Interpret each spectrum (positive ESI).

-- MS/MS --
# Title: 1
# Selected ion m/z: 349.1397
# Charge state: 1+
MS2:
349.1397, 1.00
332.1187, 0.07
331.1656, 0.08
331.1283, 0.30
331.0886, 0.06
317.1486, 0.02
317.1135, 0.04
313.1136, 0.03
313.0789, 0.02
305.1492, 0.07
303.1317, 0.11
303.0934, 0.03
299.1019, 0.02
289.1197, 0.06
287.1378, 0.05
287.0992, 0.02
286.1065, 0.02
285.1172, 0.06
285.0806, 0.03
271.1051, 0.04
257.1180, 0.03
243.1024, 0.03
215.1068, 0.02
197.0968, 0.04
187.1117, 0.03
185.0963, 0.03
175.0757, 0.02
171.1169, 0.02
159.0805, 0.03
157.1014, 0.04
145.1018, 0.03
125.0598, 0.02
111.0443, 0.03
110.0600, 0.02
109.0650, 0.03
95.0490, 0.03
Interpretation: C17H21N2O6+; most likely C17H20N2O6 as [M+H]+. No structure assigned. This scan alone may not settle the call. RT = 2.7 min.
Peak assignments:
95.0490 C6H7O+
109.0650 C7H9O+
110.0600 C6H8NO+
111.0443 C6H7O2+
125.0598 C7H9O2+
145.1018 C11H13+
157.1014 C12H13+
159.0805 C11H11O+
171.1169 C13H15+
175.0757 C11H11O2+
185.0963 C13H13O+
187.1117 C13H15O+
197.0968 C14H13O+
215.1068 C14H15O2+
243.1024 C15H15O3+
257.1180 C16H17O3+ (CH4N2O3 lost)
271.1051 C12H17NO6+•
299.1019 C16H15N2O4+ (CH6O2 lost)
305.1492 C16H21N2O4+ (CO2 lost)
317.1135 C16H17N2O5+ (CH4O lost)
331.1283 C17H19N2O5+ (H2O lost)
349.1397 C17H21N2O6+ (precursor)

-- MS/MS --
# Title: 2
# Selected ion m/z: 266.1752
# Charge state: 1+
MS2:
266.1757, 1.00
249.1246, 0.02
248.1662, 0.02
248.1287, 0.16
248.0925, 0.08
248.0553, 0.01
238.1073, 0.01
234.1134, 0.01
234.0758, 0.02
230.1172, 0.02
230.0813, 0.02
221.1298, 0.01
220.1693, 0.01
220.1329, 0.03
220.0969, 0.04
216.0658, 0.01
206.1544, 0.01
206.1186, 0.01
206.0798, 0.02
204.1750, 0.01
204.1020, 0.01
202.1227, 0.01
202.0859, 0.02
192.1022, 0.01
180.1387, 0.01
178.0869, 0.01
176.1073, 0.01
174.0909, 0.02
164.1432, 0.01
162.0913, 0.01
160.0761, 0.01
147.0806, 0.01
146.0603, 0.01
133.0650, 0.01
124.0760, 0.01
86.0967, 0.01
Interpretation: Tentative composition C15H24NO3+. RT = 2.7 min

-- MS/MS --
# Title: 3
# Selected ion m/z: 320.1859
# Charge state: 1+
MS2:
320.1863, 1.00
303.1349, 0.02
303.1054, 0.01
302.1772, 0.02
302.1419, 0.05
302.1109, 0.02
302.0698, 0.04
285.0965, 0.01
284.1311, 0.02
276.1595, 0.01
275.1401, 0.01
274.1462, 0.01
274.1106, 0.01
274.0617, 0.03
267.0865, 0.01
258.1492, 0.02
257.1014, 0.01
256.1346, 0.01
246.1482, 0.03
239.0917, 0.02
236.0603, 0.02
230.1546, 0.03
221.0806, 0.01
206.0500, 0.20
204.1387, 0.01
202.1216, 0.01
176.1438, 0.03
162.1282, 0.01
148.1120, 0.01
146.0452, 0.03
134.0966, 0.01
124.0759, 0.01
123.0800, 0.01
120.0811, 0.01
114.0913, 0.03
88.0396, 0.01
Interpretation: Tentative composition C18H26NO4+. RT = 2.7 min

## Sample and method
Source given for the study: environmental samples
Instrument: Q Exactive
Preparation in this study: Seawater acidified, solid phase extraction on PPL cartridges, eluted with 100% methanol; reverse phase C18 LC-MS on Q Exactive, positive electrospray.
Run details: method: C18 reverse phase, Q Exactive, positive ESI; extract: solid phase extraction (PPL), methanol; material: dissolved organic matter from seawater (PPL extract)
Study: Lab ETNP 2017 and 2018
Accession: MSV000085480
